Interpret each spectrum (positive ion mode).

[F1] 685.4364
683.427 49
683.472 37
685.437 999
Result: Reads as siloxane background ion. A better scan would help confirm this. (p = 0.93). Elutes at 739 s.

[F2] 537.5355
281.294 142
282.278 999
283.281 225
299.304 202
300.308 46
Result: [M+H]+ of C34H68N2O2; a weak lead is N-[2-(hexadecanoylamino)ethyl]hexadecanamide, CCCCCCCCCCCCCCCC(=O)NCCNC(=O)CCCCCCCCCCCCCCC or something close to it. Likely class: Fatty Acyls. (p = 0.68). Elutes at 719 s.
Fragment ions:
  m/z 299.304 C18H39N2O+
  m/z 282.278 C18H36NO+
  m/z 281.294 C18H37N2+
Structure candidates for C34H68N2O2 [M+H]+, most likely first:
  N-[2-(hexadecanoylamino)ethyl]hexadecanamide, CCCCCCCCCCCCCCCC(=O)NCCNC(=O)CCCCCCCCCCCCCCC 68%
  other 32%

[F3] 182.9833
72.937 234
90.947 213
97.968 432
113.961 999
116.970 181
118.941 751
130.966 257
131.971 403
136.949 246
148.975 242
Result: Reads as inorganic or metal-containing ion. (p = 0.80). Elutes at 808 s.

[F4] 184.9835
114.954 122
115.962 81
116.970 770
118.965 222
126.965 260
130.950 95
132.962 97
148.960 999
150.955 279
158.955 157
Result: Reads as inorganic or metal-containing ion. (p = 0.80). Elutes at 793 s.

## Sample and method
Source given for the study: food metagenome
Instrument: maXis
Run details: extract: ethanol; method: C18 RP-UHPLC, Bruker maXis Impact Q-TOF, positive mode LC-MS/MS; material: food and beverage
Data set: Global Foodomics dataset 3500
Tags: food
